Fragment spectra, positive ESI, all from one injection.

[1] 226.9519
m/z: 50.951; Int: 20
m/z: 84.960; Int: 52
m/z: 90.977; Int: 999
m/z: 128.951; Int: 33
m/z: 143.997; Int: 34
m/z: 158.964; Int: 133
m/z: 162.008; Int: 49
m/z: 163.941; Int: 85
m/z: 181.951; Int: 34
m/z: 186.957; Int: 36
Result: Reads as inorganic or metal-containing ion. tR 2.1 min.

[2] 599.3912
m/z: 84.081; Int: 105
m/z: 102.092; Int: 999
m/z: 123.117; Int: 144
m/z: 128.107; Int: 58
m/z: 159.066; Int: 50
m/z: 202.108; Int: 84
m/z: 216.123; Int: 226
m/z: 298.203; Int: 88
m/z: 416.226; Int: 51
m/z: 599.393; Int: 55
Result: Candidate ion formulas, none certain: C31H55N2O9+ (score 0.60, explains 64%). If C31H55N2O9+: main product ions: 298.203 C16H28NO4+, 216.123 C10H18NO4+, 202.108 C9H16NO4+, 159.066 C7H11O4+, 128.107 C7H14NO+, 123.117 C9H15+, 102.092 C5H12NO+, 84.081 C5H10N+. tR 2.5 min.

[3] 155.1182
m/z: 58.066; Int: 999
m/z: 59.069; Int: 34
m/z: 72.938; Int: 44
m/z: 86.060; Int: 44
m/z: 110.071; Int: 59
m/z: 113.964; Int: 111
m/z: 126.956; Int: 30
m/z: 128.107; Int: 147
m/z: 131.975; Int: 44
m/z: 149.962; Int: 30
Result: Ion C8H15N2O+, likely [M+H]+ of C8H14N2O; structure open. tR 2.0 min.
Structure candidates for C8H14N2O [M+H]+, most likely first: N-(2-cyanopropan-2-yl)-2-methylpropanamide, CC(C)C(=O)NC(C)(C)C#N (0.09); N-(1-cyanopropyl)butanamide, CCCC(=O)NC(C#N)CC (0.07); N-(1-cyanopropyl)-2-methylpropanamide, CCC(C#N)NC(=O)C(C)C (0.06); none of these (0.78)
Peaks: 128.107 = C7H14NO+; 86.060 = C4H8NO+; 58.066 = C3H8N+

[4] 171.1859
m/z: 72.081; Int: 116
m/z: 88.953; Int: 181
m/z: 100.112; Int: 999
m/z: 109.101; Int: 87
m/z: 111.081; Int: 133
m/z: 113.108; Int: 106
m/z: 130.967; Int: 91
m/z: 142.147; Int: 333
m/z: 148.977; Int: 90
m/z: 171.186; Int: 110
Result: Ion C10H23N2+, likely [M+H]+ of C10H22N2; structure open. tR 2.6 min.
Structure candidates for C10H22N2 [M+H]+, most likely first: N,N,N',N'-tetraethylethene-1,2-diamine, CCN(C=CN(CC)CC)CC (0.17); none of these (0.83)
Peaks: 171.186 = C10H23N2+ (precursor); 113.108 = C6H13N2+; 100.112 = C6H14N+; 72.081 = C4H10N+

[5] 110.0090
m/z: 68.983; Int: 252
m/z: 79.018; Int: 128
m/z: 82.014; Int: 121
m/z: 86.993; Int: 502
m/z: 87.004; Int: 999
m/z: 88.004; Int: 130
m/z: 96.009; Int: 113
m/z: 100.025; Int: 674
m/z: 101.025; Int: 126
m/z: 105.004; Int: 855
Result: Probably not a sample metabolite as such: magnesium adduct ion, MgC3H4NO2+. tR 2.4 min.

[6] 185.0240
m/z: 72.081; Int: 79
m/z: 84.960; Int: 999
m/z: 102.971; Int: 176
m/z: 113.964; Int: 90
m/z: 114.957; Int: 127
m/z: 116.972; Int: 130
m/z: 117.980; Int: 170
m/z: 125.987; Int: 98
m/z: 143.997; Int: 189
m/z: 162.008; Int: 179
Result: Reads as inorganic or metal-containing ion. tR 2.1 min.

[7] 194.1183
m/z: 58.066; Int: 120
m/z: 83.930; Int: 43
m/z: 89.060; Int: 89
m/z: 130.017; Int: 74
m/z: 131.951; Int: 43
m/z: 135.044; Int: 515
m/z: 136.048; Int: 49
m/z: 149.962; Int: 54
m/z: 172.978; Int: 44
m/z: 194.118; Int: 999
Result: Ion formula probably C11H16NO2+. tR 2.6 min.
Structure candidates for C11H16NO2 [M]+, most likely first: (3-carboxyphenyl)methyl-trimethylazanium, C[N+](C)(C)Cc1cccc(C(=O)O)c1 (0.40); (4-carboxyphenyl)methyl-trimethylazanium, C[N+](C)(C)Cc1ccc(C(=O)O)cc1 (0.05); none of these (0.55)
Peaks: 194.118 = C11H16NO2+ (precursor); 135.044 = C8H7O2+; 58.066 = C3H8N+

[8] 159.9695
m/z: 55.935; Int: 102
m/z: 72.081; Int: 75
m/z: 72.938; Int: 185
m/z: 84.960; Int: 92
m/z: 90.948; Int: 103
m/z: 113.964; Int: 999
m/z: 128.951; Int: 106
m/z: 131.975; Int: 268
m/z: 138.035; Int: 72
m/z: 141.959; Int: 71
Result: Reads as inorganic or metal-containing ion. tR 2.4 min.

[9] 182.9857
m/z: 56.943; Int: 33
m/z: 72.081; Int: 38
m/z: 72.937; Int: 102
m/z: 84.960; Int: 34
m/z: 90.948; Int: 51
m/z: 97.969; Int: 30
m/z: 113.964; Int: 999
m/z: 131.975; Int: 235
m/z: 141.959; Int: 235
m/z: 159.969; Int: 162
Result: Reads as inorganic or metal-containing ion. tR 2.0 min.

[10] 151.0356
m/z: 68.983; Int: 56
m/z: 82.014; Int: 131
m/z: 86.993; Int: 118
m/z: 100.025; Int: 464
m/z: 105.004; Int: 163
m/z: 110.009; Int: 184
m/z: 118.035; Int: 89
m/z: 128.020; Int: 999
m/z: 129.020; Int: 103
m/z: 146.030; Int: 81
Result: Probably not a sample metabolite as such: magnesium adduct ion, MgC5H7N2O2+. tR 2.3 min.

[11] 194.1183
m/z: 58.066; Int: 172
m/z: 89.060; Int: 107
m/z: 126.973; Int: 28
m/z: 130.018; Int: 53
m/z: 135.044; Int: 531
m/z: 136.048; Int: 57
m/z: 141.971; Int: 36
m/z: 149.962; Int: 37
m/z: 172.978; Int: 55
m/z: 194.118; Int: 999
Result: Ion formula probably C11H16NO2+. tR 2.0 min.
Structure candidates for C11H16NO2 [M]+, most likely first: (3-carboxyphenyl)methyl-trimethylazanium, C[N+](C)(C)Cc1cccc(C(=O)O)c1 (0.40); (4-carboxyphenyl)methyl-trimethylazanium, C[N+](C)(C)Cc1ccc(C(=O)O)cc1 (0.05); none of these (0.55)
Peaks: 194.118 = C11H16NO2+ (precursor); 135.044 = C8H7O2+; 58.066 = C3H8N+

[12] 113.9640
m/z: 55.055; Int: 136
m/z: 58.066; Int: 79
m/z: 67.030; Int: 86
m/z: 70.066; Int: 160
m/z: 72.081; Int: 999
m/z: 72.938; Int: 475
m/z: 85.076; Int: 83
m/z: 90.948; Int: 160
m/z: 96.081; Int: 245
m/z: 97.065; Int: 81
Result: Probably not a sample metabolite as such: iron adduct ion, FeC2H4NO+. This scan alone may not settle the call. tR 2.2 min.

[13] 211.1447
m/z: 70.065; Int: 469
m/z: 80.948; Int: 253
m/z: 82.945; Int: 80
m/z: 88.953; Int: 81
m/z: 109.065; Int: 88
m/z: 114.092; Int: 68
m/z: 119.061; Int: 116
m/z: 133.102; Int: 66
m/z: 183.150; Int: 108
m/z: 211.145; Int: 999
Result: [M+H]+ of C11H18N2O2; a weak lead is Cyclo(proline-leucine), CC(C)CC1NC(=O)C2CCCN2C1=O or something close to it. Likely class: Carboxylic acids and derivatives. tR 2.5 min.
Structure candidates for C11H18N2O2 [M+H]+, most likely first: Cyclo(proline-leucine), CC(C)CC1NC(=O)C2CCCN2C1=O (0.58); none of these (0.42)
Peaks: 211.145 = C11H19N2O2+ (precursor); 183.150 = C10H19N2O+; 133.102 = C10H13+; 114.092 = C6H12NO+; 109.065 = C7H9O+; 70.065 = C4H8N+

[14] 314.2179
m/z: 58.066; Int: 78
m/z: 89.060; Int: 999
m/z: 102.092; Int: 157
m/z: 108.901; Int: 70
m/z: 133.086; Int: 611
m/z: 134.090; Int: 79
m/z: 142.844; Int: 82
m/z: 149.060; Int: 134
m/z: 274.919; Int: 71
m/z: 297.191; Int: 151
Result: Ion C13H32NO7+, likely [M+NH4]+ of C13H28O7; structure open. This scan alone may not settle the call. tR 2.3 min.
Structure candidates for C13H28O7 [M+NH4]+, most likely first: OCCCOCCOCCOCCOCCOCCO (0.30); hexaethylene glycol monomethyl ether, COCCOCCOCCOCCOCCOCCO (0.28); CC(O)COCCOCCOCCOCCOCCO (0.05); none of these (0.37)
Peaks: 297.191 = C13H29O7+; 149.060 = C9H9O2+; 133.086 = C6H13O3+; 89.060 = C4H9O2+

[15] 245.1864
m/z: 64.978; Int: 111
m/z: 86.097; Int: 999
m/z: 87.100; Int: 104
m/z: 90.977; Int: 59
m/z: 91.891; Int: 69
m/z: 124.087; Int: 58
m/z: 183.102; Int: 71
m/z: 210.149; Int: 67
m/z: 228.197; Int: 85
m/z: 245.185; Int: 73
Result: [M+H]+ of C12H24N2O3; probably Leucylleucine, CC(C)CC(N)C(=O)NC(CC(C)C)C(=O)O or a near isomer. Likely class: Carboxylic acids and derivatives. tR 2.3 min.
Structure candidates for C12H24N2O3 [M+H]+, most likely first: Leucylleucine, CC(C)CC(N)C(=O)NC(CC(C)C)C(=O)O (0.48); H-Leu-Ile-OH, CCC(C)C(NC(=O)C(N)CC(C)C)C(=O)O (0.05); H-Ile-Leu-OH, CCC(C)C(N)C(=O)NC(CC(C)C)C(=O)O (0.04); Isoleucylisoleucine, CCC(C)C(N)C(=O)NC(C(=O)O)C(C)CC (0.03); none of these (0.40)
Peaks: 245.185 = C12H25N2O3+ (precursor); 210.149 = C12H20NO2+; 86.097 = C5H12N+

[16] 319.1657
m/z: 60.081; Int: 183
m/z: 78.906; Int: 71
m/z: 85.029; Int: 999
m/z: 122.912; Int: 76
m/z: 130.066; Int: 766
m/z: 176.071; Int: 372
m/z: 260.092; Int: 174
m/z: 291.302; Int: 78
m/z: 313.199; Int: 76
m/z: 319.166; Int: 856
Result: [M+H]+ of C17H22N2O4, probably C[N+](C)(C)CC(CC(=O)[O-])OC(=O)Cc1c[nH]c2ccccc12. tR 2.6 min.
Structure candidates for C17H22N2O4 [M+H]+, most likely first: C[N+](C)(C)CC(CC(=O)[O-])OC(=O)Cc1c[nH]c2ccccc12 (0.70); none of these (0.30)
Peaks: 319.166 = C17H23N2O4+ (precursor); 260.092 = C14H14NO4+; 176.071 = C10H10NO2+ (*OC(=O)Cc1c[nH]c2ccccc12); 130.066 = C9H8N+ indolylmethyl (quinolinium); 85.029 = C4H5O2+ acylcarnitine marker; 60.081 = C3H10N+ protonated trimethylamine

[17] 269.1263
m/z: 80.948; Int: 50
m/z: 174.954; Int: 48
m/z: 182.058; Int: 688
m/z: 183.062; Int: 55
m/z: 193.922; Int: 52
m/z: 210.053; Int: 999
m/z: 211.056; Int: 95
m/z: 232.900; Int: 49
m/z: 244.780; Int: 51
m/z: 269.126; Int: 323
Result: Ion C14H18N2NaO2+, likely [M+Na]+ of C14H18N2O2; structure open. This scan alone may not settle the call. tR 1.7 min.
Peaks: 269.126 = C14H18N2NaO2+ (precursor); 210.053 = C11H9NNaO2+; 182.058 = C10H9NNaO+

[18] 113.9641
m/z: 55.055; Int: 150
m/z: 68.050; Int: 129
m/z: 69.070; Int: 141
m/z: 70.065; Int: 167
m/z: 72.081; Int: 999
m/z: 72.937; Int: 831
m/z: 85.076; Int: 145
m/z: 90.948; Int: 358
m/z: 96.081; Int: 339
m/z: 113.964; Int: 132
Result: Probably not a sample metabolite as such: iron adduct ion, FeC2H4NO+. This scan alone may not settle the call. tR 1.8 min.

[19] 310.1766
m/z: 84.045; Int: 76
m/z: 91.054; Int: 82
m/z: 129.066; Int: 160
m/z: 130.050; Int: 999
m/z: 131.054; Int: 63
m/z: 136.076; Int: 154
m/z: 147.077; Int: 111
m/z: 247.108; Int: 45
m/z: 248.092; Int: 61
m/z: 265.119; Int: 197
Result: Ion formula probably C15H24N3O4+. Likely class: Carboxylic acids and derivatives. tR 2.1 min.
Peaks: 265.119 = C13H17N2O4+; 247.108 = C13H15N2O3+; 147.077 = C5H11N2O3+; 136.076 = C8H10NO+; 130.050 = C5H8NO3+; 129.066 = C5H9N2O2+; 91.054 = C7H7+; 84.045 = C4H6NO+

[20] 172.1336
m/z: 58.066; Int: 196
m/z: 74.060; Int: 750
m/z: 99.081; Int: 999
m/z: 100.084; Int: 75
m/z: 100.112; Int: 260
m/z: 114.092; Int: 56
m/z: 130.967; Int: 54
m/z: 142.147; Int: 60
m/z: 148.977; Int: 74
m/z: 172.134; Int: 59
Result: Ion C9H18NO2+, likely [M+H]+ of C9H17NO2; structure open. tR 2.2 min.
Peaks: 172.134 = C9H18NO2+ (precursor); 114.092 = C6H12NO+; 100.112 = C6H14N+; 99.081 = C6H11O+; 74.060 = C3H8NO+; 58.066 = C3H8N+

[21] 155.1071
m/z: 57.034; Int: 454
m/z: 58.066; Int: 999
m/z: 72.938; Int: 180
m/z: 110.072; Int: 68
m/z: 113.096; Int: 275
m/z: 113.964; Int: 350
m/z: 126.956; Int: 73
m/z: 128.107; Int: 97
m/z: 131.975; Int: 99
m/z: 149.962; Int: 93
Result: Ion formula probably C9H15O2+. Another ion of the same compound would help confirm this. Some main peaks are unassigned, so the spectrum may be mixed. tR 2.0 min.

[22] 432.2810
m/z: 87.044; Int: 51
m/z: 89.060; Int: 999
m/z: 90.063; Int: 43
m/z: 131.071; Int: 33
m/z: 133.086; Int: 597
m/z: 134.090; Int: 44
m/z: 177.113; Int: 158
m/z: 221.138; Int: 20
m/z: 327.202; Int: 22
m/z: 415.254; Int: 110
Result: [M+NH4]+ of C18H38O10, probably Nonaethylene glycol, OCCOCCOCCOCCOCCOCCOCCOCCOCCO. tR 2.5 min.
Structure candidates for C18H38O10 [M+NH4]+, most likely first: Nonaethylene glycol, OCCOCCOCCOCCOCCOCCOCCOCCOCCO (0.88); none of these (0.12)
Peaks: 415.254 = C18H39O10+; 177.113 = C8H17O4+ (*CCOCCOCCOCCO); 133.086 = C6H13O3+ (*CCOCCOCCO); 89.060 = C4H9O2+ (*CCOCCO); 87.044 = C4H7O2+

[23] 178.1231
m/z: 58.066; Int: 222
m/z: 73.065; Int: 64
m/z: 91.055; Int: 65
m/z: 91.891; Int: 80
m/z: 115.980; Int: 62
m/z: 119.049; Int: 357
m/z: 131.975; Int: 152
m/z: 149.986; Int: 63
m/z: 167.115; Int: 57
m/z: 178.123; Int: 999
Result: Ion C11H16NO+, likely [M+H]+ of C11H15NO; structure open. tR 1.7 min.

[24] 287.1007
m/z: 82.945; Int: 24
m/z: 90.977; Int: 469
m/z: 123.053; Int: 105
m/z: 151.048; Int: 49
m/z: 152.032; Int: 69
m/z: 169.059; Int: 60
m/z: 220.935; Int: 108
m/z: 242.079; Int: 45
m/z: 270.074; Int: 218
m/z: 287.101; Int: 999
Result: Phenylacetylglutamine, NC(=O)CCC(NC(=O)Cc1ccccc1)C(=O)O; C13H16N2O4, [M+Na]+. No standard was run. tR 2.1 min.

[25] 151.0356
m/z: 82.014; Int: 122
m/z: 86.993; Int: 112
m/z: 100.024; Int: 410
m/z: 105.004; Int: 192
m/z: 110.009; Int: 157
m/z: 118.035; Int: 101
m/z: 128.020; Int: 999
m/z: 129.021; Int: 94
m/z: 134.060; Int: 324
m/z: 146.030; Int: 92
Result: Probably not a sample metabolite as such: magnesium adduct ion, MgC5H7N2O2+. tR 1.8 min.

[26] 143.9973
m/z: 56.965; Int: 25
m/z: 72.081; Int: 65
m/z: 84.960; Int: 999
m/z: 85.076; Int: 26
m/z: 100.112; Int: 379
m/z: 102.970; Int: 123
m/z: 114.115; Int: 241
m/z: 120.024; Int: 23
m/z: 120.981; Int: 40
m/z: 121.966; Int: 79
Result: No confident match or formula. tR 2.4 min.

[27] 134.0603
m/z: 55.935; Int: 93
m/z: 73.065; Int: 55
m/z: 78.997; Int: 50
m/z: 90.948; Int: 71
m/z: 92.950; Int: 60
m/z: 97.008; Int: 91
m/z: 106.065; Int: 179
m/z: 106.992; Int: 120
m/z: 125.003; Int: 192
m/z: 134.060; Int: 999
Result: The ion is C8H8NO+. tR 1.7 min.

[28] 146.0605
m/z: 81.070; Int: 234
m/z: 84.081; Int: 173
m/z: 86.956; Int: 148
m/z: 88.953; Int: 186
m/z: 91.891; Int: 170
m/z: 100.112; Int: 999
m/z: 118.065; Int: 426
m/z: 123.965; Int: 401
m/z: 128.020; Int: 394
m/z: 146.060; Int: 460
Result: Ion formula probably C9H8NO+. Some main peaks are unassigned, so the spectrum may be mixed. tR 1.7 min.

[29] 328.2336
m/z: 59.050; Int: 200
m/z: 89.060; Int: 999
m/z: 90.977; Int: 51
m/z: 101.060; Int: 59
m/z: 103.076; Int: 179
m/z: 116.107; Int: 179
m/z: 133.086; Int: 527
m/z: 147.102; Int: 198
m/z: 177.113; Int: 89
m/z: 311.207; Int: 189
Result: [M+NH4]+ of C14H30O7; best candidate, uncertain: COCCOCCOCCOCCOCCOCCOC. Likely class: Organooxygen compounds. tR 2.5 min.
Structure candidates for C14H30O7 [M+NH4]+, most likely first: COCCOCCOCCOCCOCCOCCOC (0.59); none of these (0.41)
Peaks: 311.207 = C14H31O7+; 177.113 = C8H17O4+; 147.102 = C7H15O3+; 133.086 = C6H13O3+; 103.076 = C5H11O2+; 101.060 = C5H9O2+; 89.060 = C4H9O2+; 59.050 = C3H7O+

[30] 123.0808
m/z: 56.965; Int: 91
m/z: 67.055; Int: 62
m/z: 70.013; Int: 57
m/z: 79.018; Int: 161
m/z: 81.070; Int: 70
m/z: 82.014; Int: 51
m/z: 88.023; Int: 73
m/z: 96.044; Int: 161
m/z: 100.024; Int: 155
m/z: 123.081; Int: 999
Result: Ion C8H11O+, likely [M+H]+ of C8H10O; structure open. tR 2.4 min.

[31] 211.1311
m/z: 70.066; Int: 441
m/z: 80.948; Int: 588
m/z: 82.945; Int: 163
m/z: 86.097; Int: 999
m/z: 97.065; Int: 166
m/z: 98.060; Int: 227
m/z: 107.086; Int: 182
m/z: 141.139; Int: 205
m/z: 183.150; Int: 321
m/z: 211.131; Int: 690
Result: Fragments with one fitting formula: 141.139 C8H17N2+, 86.097 C5H12N+. tR 2.4 min.

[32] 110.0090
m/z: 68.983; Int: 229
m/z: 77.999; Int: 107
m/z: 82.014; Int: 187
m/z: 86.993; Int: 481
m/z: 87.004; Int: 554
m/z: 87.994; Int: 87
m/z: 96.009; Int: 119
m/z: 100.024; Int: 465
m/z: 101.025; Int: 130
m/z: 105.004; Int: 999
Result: Probably not a sample metabolite as such: magnesium adduct ion, MgC3H4NO2+. tR 1.8 min.

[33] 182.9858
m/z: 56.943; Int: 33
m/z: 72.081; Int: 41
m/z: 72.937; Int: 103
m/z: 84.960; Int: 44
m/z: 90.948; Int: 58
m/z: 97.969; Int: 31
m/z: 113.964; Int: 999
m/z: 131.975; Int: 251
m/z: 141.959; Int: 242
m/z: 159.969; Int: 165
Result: Reads as inorganic or metal-containing ion. tR 2.4 min.

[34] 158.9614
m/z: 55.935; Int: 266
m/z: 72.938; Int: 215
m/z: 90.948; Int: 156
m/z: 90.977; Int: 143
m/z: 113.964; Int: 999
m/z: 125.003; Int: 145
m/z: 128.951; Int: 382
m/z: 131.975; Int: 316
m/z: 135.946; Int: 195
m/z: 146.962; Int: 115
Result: Reads as inorganic or metal-containing ion. tR 2.2 min.

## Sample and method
Organism or sample type: Homo sapiens
Instrument: Q Exactive
Study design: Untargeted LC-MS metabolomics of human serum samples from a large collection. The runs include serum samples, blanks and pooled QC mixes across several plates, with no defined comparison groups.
Material: serum
Study: U19 T1000 Serum Untargeted Metabolomics
Accession: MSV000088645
